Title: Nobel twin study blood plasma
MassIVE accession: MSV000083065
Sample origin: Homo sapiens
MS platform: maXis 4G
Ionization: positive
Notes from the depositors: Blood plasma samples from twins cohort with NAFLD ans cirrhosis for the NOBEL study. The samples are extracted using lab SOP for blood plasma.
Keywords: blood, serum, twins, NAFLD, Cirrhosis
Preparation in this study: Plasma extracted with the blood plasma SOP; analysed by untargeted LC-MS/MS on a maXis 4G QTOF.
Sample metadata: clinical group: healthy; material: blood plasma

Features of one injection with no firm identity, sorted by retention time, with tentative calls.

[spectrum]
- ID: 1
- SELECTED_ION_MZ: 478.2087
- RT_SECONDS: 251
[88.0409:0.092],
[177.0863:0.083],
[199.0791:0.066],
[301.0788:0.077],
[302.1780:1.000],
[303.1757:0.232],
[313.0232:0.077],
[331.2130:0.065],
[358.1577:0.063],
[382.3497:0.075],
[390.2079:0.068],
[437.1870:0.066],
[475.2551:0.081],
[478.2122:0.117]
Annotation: Tentative composition C24H32NO9+. A better scan would help confirm this.
Peak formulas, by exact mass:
  88.0409 C3H6NO2+
  302.1780 C18H24NO3+
  303.1757 C22H23O+
  478.2122 C24H32NO9+ precursor

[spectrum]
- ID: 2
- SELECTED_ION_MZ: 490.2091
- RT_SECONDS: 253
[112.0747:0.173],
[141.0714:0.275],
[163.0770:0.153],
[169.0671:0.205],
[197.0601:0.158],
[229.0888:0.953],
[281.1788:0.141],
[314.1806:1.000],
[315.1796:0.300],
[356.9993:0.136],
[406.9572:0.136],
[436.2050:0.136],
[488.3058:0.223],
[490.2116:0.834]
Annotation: Tentative composition C25H32NO9+. A better scan would help confirm this.

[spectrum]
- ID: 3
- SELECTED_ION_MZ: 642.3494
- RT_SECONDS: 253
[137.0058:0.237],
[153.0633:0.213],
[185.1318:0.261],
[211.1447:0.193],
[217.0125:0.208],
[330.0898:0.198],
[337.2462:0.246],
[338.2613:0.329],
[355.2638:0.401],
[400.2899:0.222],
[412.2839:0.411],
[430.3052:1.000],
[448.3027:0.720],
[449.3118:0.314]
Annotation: Tentative composition C32H52NO12+.
Peak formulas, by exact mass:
  355.2638 C24H35O2+
  400.2899 C25H38NO3+
  449.3118 C23H45O8+
Structure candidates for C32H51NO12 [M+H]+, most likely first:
  0.22 CC(CCC(=O)NCC(=O)O)C1CCC2C3C(O)CC4CC(OC5OC(C(=O)O)C(O)C(O)C5O)CCC4(C)C3CC(O)C12C
  0.05 CC(CCC(=O)NCC(=O)O)C1CCC2C3CCC4CC(OC5OC(C(=O)O)C(O)C(O)C5O)CC(O)C4(C)C3CC(O)C12C
  0.73 other

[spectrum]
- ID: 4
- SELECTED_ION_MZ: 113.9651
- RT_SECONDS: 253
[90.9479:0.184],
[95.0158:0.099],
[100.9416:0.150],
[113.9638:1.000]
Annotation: Probably not a sample metabolite as such: iron adduct ion, FeC2H4NO+. A better scan would help confirm this.

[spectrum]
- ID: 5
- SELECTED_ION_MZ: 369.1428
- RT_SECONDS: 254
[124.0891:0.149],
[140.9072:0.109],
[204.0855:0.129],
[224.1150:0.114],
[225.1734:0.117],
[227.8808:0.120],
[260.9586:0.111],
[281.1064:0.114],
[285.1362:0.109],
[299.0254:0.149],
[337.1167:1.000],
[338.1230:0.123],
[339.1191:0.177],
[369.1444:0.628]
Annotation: Likely formula C18H22N2O5 ([M+Na]+, ion C18H22N2NaO5+). Another ion of the same compound would help confirm this.
Peak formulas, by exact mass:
  204.0855 C6H15NNaO5+
  337.1167 C17H18N2NaO4+ (loss of CH4O)
  369.1444 C18H22N2NaO5+ precursor

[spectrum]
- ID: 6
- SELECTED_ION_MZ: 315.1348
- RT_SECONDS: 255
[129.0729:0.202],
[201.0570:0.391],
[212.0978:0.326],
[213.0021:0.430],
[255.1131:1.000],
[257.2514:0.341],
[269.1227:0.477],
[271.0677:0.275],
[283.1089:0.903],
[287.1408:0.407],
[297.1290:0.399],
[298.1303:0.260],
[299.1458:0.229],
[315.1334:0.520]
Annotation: Likely formula C17H18N2O4 ([M+H]+, ion C17H19N2O4+).

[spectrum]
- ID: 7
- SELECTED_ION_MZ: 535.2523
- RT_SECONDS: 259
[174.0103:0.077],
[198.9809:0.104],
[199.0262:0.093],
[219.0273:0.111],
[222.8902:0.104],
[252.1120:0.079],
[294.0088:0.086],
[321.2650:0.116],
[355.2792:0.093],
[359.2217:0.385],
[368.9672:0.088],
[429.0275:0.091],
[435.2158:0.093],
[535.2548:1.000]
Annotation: Tentative composition C26H40NaO10+.

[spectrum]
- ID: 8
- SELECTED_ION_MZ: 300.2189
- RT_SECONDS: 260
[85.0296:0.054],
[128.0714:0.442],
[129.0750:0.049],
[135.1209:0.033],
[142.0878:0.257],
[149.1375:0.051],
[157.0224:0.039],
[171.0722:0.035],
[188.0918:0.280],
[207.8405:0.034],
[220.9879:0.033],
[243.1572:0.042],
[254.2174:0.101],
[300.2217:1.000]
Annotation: Tentative formulas, best first: C16H30NO4+ 0.83. Top candidate: [M+H]+ of C16H29NO4. If C16H30NO4+: fragment formulas: 188.0918 C8H14NO4+, 142.0878 C7H12NO2+, 128.0714 C6H10NO2+, 85.0296 C4H5O2+. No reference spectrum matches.

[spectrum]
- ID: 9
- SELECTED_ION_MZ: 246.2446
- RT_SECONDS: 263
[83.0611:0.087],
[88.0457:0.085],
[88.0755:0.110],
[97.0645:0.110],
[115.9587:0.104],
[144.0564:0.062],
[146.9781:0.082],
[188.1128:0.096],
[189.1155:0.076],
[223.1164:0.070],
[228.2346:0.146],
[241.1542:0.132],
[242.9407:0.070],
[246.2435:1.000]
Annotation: Ion formula C14H32NO2+; adduct and structure open. A better scan would help confirm this.

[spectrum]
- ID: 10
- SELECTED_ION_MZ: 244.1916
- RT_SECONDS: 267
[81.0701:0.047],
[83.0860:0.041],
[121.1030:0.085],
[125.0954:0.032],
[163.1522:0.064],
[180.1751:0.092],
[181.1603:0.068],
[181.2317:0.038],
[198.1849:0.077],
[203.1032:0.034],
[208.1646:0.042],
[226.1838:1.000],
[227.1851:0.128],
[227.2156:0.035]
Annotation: Ion formula C13H26NO3+; adduct and structure open. A better scan would help confirm this.

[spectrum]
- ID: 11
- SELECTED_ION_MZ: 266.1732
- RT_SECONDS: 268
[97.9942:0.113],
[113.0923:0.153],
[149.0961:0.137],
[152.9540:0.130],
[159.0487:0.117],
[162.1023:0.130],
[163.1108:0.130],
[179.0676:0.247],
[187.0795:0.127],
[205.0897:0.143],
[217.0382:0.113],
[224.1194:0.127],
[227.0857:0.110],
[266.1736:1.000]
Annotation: Tentative composition C13H25NNaO3+. Another ion of the same compound would help confirm this.

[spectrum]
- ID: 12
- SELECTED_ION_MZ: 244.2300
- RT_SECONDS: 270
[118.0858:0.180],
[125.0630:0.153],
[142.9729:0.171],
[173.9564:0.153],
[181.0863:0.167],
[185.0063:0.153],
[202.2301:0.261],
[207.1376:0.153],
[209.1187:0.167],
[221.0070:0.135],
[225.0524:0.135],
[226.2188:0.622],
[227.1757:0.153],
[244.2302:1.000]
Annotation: Tentative composition C14H30NO2+. A better scan would help confirm this. Much of the strong signal is not assigned to this ion.

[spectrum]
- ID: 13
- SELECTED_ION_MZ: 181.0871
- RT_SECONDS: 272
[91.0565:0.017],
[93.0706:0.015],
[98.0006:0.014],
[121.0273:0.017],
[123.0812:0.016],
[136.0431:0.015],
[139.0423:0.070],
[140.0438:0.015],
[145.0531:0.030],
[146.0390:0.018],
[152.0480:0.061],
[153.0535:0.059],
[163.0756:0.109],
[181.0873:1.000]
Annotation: Likely formula C10H12O3 ([M+H]+, ion C10H13O3+).

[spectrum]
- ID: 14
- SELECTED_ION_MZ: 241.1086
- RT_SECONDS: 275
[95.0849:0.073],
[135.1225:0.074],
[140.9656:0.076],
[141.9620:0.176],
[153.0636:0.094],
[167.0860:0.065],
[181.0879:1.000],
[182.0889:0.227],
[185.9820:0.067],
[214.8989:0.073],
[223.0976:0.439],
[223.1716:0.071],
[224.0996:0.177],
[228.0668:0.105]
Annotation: Likely formula C12H16O5 ([M+H]+, ion C12H17O5+).
Peak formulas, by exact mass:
  95.0849 C7H11+
  181.0879 C10H13O3+ (loss of C2H4O2)
  223.0976 C12H15O4+ (loss of H2O)

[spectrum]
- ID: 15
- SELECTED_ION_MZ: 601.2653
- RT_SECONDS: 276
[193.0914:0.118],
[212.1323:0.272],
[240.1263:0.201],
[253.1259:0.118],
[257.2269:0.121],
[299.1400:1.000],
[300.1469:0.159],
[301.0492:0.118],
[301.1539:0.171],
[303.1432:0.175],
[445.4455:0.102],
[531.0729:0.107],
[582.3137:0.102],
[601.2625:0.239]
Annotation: Tentative composition C33H37N4O7+. A better scan would help confirm this.
Peak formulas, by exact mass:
  257.2269 C19H29+
  299.1400 C17H19N2O3+
  300.1469 C14H22NO6+
  601.2625 C33H37N4O7+ precursor

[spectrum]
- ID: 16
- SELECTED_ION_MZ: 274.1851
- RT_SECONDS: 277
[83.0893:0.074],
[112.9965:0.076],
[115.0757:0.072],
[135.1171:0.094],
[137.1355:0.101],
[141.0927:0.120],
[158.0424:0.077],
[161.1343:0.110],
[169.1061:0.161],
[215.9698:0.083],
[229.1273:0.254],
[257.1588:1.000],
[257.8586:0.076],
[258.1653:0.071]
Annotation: Tentative composition C14H28NO2S+.
Peak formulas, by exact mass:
  115.0757 C6H11O2+
  135.1171 C10H15+
  141.0927 C8H13O2+
  161.1343 C12H17+
  169.1061 C10H17S+
  229.1273 C12H21O2S+ (loss of C2H7N)
  257.1588 C14H25O2S+ (loss of NH3)

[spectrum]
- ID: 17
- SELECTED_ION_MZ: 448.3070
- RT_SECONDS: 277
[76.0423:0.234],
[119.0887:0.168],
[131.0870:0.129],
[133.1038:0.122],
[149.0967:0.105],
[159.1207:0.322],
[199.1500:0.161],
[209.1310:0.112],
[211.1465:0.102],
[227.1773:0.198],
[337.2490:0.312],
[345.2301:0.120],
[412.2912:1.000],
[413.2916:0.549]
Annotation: Ion formula C26H42NO5+; adduct and structure open.

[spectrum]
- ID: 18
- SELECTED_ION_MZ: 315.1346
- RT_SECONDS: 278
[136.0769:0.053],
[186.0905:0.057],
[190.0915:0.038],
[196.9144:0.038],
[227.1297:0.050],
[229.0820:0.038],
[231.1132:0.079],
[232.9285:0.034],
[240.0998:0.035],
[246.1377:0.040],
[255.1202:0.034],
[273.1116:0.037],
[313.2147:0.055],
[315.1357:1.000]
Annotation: Tentative composition C17H19N2O4+.

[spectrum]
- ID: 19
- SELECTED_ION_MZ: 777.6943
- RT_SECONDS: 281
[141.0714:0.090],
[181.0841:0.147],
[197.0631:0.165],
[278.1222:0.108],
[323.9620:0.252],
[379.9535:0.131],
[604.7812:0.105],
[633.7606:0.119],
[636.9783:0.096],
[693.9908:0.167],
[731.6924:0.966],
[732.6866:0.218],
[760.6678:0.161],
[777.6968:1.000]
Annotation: Tentative composition C49H93O6+. A better scan would help confirm this.

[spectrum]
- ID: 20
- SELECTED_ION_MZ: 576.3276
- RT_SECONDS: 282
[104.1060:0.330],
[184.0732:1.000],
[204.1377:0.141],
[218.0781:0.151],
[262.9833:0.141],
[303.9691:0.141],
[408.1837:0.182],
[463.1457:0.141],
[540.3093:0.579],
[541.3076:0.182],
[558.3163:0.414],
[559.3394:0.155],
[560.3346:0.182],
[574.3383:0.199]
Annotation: Ion formula C28H51NO9P+; adduct and structure open. A better scan would help confirm this.

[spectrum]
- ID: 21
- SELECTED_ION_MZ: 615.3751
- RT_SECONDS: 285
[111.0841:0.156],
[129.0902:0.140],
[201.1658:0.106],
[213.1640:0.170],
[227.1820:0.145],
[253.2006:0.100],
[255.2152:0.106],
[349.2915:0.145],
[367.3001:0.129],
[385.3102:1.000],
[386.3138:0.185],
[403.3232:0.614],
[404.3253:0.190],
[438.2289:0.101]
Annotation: Likely formula C32H54O11 ([M+H]+, ion C32H55O11+).
Peak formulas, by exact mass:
  201.1658 C15H21+
  213.1640 C16H21+
  227.1820 C17H23+
  385.3102 C26H41O2+
  403.3232 C26H43O3+

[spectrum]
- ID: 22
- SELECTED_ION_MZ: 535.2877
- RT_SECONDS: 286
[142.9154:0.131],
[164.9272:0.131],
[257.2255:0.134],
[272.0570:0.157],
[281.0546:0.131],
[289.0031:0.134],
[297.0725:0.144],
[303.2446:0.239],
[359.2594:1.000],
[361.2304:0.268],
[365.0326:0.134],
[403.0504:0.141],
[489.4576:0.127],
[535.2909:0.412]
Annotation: Tentative composition C27H44NaO9+. A better scan would help confirm this.

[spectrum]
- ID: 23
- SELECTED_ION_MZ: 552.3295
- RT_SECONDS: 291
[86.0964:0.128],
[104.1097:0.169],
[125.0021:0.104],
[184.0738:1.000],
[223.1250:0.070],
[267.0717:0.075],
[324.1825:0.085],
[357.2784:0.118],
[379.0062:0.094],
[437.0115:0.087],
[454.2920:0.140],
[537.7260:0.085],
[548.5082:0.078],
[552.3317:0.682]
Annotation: A weak lead: LPC 18:2;O2, C26H50NO9P, [M+H]+. A better scan would help confirm this.
Peak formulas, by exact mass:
  86.0964 C5H12N+
  184.0738 C5H15NO4P+
  357.2784 C24H37O2+
  454.2920 C21H45NO7P+ (loss of C5H6O2)
  552.3317 C26H51NO9P+ precursor

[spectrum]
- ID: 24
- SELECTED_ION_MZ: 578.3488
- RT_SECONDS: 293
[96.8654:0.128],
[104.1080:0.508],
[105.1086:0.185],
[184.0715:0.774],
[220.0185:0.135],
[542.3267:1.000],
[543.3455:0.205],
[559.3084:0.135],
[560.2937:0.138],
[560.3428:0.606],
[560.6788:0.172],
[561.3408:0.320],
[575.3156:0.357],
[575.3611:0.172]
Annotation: Ion formula C28H53NO9P+; adduct and structure open. A better scan would help confirm this.

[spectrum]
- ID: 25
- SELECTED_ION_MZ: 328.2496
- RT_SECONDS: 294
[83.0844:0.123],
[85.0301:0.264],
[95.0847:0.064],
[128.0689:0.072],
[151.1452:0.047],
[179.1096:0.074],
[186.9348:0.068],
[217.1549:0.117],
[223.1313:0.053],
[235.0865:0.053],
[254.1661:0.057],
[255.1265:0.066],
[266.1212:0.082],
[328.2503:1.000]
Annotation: Tentative composition C18H34NO4+.

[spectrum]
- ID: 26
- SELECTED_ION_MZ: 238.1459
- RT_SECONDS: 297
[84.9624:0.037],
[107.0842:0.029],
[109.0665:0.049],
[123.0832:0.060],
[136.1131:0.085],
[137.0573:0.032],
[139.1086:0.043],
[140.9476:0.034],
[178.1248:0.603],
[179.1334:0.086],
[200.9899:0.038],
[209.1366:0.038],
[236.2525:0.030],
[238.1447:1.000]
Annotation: Likely formula C13H19NO3 ([M+H]+, ion C13H20NO3+). A better scan would help confirm this.
Peak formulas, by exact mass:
  109.0665 C7H9O+
  136.1131 C9H14N+
  178.1248 C11H16NO+ (loss of C2H4O2)
  238.1447 C13H20NO3+ precursor

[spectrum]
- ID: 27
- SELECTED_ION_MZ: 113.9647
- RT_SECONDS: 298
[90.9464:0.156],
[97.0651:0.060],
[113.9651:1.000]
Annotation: Probably not a sample metabolite as such: iron adduct ion, FeC2H4NO+. A better scan would help confirm this.

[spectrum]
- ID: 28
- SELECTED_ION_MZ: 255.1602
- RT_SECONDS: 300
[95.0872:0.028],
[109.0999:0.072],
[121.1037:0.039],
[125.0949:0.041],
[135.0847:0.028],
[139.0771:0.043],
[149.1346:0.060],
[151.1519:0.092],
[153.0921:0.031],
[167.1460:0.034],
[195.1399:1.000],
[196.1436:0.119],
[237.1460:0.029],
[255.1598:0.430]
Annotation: Likely formula C14H22O4 ([M+H]+, ion C14H23O4+). A better scan would help confirm this.
Peak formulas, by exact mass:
  139.0771 C8H11O2+
  195.1399 C12H19O2+ (loss of C2H4O2)
  255.1598 C14H23O4+ precursor

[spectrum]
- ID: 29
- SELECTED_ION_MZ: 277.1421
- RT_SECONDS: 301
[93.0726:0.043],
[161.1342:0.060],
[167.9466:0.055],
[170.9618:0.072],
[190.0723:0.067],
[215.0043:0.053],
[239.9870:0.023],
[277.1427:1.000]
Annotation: Tentative composition C16H21O4+. A better scan would help confirm this.
